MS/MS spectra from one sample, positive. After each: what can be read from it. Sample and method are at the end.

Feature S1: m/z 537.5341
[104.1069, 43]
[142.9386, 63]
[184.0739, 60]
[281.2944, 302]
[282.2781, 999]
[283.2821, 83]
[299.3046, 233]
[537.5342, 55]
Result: [M+H]+ of C34H68N2O2; a weak lead is N-[2-(hexadecanoylamino)ethyl]hexadecanamide, CCCCCCCCCCCCCCCC(=O)NCCNC(=O)CCCCCCCCCCCCCCC or something close to it. Class: Fatty Acyls. Confidence 0.68. RT = 5.2 min.
Ranked candidates for C34H68N2O2 [M+H]+: 68% N-[2-(hexadecanoylamino)ethyl]hexadecanamide, CCCCCCCCCCCCCCCC(=O)NCCNC(=O)CCCCCCCCCCCCCCC; 32% other

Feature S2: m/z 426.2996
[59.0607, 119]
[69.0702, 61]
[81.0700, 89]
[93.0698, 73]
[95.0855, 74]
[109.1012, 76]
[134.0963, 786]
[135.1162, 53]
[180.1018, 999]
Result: C27H40NO3+; most likely C27H39NO3 as [M+H]+. No structure assigned. Confidence 0.87. RT = 5.3 min.
Ranked candidates for C27H39NO3 [M+H]+: 44% Spongidepsin, C#CCCCC1CC(C)CCC(C)CC(C)C(=O)N(C)C(Cc2ccccc2)C(=O)O1; 56% other

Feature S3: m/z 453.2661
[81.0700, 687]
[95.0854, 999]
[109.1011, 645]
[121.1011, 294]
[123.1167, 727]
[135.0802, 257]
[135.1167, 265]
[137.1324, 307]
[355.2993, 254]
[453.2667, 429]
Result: Tentative composition C25H41O5S+. Confidence 0.58. RT = 5.2 min.
Ranked candidates for C25H40O5S [M+H]+: 10% halisulfate-7, CC1CCC2C(=CCCC2(C)C)C1(C)CCC(CCCc1ccoc1)COS(=O)(=O)O; 5% CC(=CCCC(CCCc1ccoc1)COS(=O)(=O)O)CCC1(C)C(C)=CCCC1C; 4% CC1=CCC2C(C)(C)CCCC2(C)C1CC(OS(=O)(=O)O)C(C)CCCc1ccoc1; 3% C=C1CCCC2C1(C)CCC(C)C2(C)CCC(CCCc1ccoc1)COS(=O)(=O)O; 78% other

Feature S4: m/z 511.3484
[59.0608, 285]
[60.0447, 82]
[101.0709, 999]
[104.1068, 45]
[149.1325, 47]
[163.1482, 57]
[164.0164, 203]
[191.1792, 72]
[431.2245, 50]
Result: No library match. No formula scored well. Fragments with one fitting formula: 163.1482 C12H19+, 101.0709 C4H9N2O+, 60.0447 C2H6NO+, 59.0608 C2H7N2+. RT = 5.1 min

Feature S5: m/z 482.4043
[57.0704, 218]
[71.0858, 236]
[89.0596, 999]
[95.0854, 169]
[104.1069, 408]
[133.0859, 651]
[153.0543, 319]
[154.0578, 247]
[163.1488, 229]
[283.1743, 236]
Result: Composition C25H56NO7+; not identified further. This scan alone may not settle the call. Confidence 0.98. RT = 5.2 min

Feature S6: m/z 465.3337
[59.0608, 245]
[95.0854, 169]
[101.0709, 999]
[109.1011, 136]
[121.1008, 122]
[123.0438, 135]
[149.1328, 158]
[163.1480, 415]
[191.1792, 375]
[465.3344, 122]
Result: Composition C31H45O3+; not identified further. Confidence 0.96. RT = 5.1 min

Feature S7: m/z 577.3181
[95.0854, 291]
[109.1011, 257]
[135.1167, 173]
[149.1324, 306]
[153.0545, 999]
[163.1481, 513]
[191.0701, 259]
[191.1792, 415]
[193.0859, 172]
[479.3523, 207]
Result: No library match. Formula candidates: C32H51O5P2+ 0.17; C26H50NaO12+ 0.12. Fragments with one fitting formula: 163.1481 C12H19+, 149.1324 C11H17+, 135.1167 C10H15+, 109.1011 C8H13+, 95.0854 C7H11+. RT = 5.1 min

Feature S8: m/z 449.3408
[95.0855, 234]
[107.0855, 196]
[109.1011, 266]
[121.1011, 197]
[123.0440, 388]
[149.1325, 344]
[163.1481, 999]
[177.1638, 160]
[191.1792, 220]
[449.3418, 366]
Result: Tentative composition C31H45O2+. Class: Prenol lipids. Confidence 0.89. RT = 5.1 min

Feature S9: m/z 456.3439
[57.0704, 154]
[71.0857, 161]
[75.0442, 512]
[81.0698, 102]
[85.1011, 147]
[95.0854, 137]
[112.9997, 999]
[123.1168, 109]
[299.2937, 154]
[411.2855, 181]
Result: C22H51NO6P+; most likely C22H47O6P as [M+NH4]+. No structure assigned. Confidence 0.77. RT = 5.1 min.
Ranked candidates for C22H47O6P [M+NH4]+: 20% mLPA(O-18:0), CCCCCCCCCCCCCCCCCCOCC(O)COP(=O)(O)OC; 9% CCCCCCCCCCCCCCCCOCC(O)COP(=O)(OC)OCC (in silico); 4% CCCCCCCCCCCCCCCCOCC(COP(=O)(O)OC)OCC (in silico); 67% other

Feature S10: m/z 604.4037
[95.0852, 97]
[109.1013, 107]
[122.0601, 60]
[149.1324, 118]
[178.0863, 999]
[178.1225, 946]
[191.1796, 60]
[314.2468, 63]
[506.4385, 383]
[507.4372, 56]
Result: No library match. No formula scored well. Fragments with one fitting formula: 149.1324 C11H17+, 122.0601 C7H8NO+, 109.1013 C8H13+, 95.0852 C7H11+. RT = 5.1 min

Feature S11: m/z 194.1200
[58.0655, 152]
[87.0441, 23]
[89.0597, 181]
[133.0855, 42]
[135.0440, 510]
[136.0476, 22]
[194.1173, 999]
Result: C11H16NO2+; most likely C11H15NO2 as [M+H]+. No structure assigned. Confidence 0.82. RT = 5.1 min.
Ranked candidates for C11H15NO2 [M+H]+: 20% Butyl 4-aminobenzoate, CCCCOC(=O)c1ccc(N)cc1; 4% pentyl pyridine-4-carboxylate, CCCCCOC(=O)c1ccncc1; 76% other

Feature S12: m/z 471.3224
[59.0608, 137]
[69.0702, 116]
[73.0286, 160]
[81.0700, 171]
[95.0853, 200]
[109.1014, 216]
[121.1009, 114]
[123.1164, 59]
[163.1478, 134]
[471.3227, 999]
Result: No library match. Formula candidates: C28H43N2O4+ 0.23. Fragments with one fitting formula: 163.1478 C12H19+, 121.1009 C9H13+, 109.1014 C8H13+, 95.0853 C7H11+, 81.0700 C6H9+, 73.0286 C3H5O2+, 69.0702 C5H9+, 59.0608 C2H7N2+. RT = 5.3 min

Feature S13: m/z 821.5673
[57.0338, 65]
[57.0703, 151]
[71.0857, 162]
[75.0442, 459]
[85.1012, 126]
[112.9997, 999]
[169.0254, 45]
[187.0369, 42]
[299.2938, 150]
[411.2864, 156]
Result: Tentatively the lipid LPA O-17:0 (C20H43O6P, [2M+H]+). Another ion of the same compound would help confirm this. Confidence 0.68. RT = 5.2 min

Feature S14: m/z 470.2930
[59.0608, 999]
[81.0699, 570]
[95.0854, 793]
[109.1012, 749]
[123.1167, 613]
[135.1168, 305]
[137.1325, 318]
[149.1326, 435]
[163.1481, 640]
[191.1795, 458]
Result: C25H44NO5S+; most likely C25H40O5S as [M+NH4]+. No structure assigned. Confidence 0.99. RT = 5.1 min.
Ranked candidates for C25H40O5S [M+NH4]+: 10% halisulfate-7, CC1CCC2C(=CCCC2(C)C)C1(C)CCC(CCCc1ccoc1)COS(=O)(=O)O; 5% C=C1CCCC2C1(C)CCC(C)C2(C)CCC(CCCc1ccoc1)COS(=O)(=O)O; 85% other

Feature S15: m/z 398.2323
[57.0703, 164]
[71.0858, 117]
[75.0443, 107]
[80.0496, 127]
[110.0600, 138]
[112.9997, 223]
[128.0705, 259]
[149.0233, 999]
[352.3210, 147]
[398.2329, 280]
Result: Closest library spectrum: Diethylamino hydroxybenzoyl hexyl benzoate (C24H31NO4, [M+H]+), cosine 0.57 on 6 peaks; too weak to name it. Formula candidates: C24H32NO4+ 0.65. The first would be C24H31NO4 as [M+H]+. Fragments with one fitting formula: 80.0496 C5H6N+, 75.0443 C3H7O2+, 71.0858 C5H11+, 57.0703 C4H9+. RT = 5.2 min

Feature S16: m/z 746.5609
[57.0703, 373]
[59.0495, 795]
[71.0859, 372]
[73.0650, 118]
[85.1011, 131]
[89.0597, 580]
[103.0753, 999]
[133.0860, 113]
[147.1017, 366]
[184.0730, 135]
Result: [M+NH4]+ of C37H76O13; a weak lead is CCCCCCCCCCCCOCCOCCOCCOCCOCCOCCOCCOCCOCCOCCOCCOCCOC or something close to it. Confidence 0.63. RT = 5.2 min.
Ranked candidates for C37H76O13 [M+NH4]+: 63% CCCCCCCCCCCCOCCOCCOCCOCCOCCOCCOCCOCCOCCOCCOCCOCCOC; 37% other

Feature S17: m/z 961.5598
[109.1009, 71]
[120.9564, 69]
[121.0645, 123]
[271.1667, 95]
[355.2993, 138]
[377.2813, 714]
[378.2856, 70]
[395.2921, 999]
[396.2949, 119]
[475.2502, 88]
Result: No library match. No formula scored well. Fragments with one fitting formula: 109.1009 C8H13+. RT = 5.1 min

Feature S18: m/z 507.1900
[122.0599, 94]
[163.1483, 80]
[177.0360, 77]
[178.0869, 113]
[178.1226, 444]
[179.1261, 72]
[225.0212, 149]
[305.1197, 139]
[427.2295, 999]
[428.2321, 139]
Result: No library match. No formula scored well. Fragments with one fitting formula: 163.1483 C12H19+. RT = 5.1 min

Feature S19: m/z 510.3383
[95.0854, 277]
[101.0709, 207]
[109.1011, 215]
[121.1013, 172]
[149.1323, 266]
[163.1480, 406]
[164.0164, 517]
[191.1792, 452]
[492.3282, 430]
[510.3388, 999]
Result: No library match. Formula candidates: C26H49NNaO7+ 0.62. The first would be C26H49NO7 as [M+Na]+. Mass differences fit H2O to 492.3282. Fragments with one fitting formula: 163.1480 C12H19+, 149.1323 C11H17+, 121.1013 C9H13+, 109.1011 C8H13+, 95.0854 C7H11+. RT = 5.3 min

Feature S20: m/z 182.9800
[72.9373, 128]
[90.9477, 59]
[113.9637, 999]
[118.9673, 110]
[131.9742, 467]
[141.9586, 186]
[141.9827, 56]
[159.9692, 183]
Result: Likely inorganic or metal-containing ion. Confidence 0.80. RT = 5.0 min

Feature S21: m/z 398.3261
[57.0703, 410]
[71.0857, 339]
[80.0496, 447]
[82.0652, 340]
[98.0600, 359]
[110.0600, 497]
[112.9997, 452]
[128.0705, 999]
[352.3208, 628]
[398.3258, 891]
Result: Tentative composition C23H44NO4+. This scan alone may not settle the call. Confidence 0.87. RT = 5.2 min

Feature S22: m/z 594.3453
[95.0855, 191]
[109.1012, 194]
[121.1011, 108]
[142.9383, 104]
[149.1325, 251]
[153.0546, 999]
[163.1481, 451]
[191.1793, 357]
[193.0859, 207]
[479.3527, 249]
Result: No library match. No formula scored well. Fragments with one fitting formula: 163.1481 C12H19+, 149.1325 C11H17+, 121.1011 C9H13+, 109.1012 C8H13+, 95.0855 C7H11+. RT = 5.1 min

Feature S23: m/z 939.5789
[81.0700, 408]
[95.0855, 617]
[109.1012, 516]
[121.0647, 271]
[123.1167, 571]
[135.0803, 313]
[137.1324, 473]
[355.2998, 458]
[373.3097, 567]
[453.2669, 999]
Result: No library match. No formula scored well. Fragments with one fitting formula: 137.1324 C10H17+, 123.1167 C9H15+, 109.1012 C8H13+, 95.0855 C7H11+, 81.0700 C6H9+. RT = 5.1 min

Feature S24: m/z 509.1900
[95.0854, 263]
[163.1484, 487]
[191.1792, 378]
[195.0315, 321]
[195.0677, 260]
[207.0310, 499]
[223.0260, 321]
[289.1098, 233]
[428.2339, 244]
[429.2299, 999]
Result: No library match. No formula scored well. Fragments with one fitting formula: 163.1484 C12H19+, 95.0854 C7H11+. RT = 5.3 min

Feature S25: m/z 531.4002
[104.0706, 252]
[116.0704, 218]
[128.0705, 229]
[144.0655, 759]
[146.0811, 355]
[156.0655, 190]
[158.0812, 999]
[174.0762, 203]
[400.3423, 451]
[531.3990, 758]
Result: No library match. Formula candidates: C28H55N2O7+ 0.31. Fragments with one fitting formula: 158.0812 C7H12NO3+, 146.0811 C6H12NO3+, 144.0655 C6H10NO3+, 116.0704 C5H10NO2+, 104.0706 C4H10NO2+. RT = 5.1 min

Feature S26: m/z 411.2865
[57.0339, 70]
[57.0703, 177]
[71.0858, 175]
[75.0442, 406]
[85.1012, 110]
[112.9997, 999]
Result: [M+H]+ of C20H43O6P; a weak lead is mlpa(O-16:0), CCCCCCCCCCCCCCCCOCC(O)COP(=O)(O)OC or something close to it. Confidence 0.64. RT = 5.4 min.
Ranked candidates for C20H43O6P [M+H]+: 64% mlpa(O-16:0), CCCCCCCCCCCCCCCCOCC(O)COP(=O)(O)OC; 36% other

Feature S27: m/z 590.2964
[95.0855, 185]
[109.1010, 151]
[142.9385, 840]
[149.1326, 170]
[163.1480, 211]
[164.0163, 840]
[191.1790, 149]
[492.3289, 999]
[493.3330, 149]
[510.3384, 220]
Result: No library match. No formula scored well. Mass differences fit SO3 to 510.3384. Fragments with one fitting formula: 163.1480 C12H19+, 149.1326 C11H17+, 109.1010 C8H13+, 95.0855 C7H11+. RT = 5.3 min

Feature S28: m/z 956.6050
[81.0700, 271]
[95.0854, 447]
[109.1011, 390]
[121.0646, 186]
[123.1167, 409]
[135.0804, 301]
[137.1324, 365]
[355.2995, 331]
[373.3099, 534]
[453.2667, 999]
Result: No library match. No formula scored well. Fragments with one fitting formula: 137.1324 C10H17+, 123.1167 C9H15+, 109.1011 C8H13+, 95.0854 C7H11+, 81.0700 C6H9+. RT = 5.3 min

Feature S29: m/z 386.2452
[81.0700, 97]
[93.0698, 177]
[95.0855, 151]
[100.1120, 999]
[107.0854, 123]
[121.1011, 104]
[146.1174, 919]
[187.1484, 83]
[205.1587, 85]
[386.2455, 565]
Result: Tentative composition C21H37ClNO3+. Another ion of the same compound would help confirm this. Confidence 0.54. RT = 5.0 min

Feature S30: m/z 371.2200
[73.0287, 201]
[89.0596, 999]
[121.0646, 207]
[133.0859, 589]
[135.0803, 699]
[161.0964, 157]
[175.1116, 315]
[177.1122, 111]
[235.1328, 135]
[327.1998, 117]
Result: Tentative composition C23H31O4+. Another ion of the same compound would help confirm this. Confidence 0.85. RT = 5.3 min

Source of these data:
Source given for the study: environmental samples
Instrument: Q Exactive
Preparation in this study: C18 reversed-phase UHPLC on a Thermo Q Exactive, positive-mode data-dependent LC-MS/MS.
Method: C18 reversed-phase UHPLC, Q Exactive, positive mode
Title: EMP 500 Metabolomics
Accession: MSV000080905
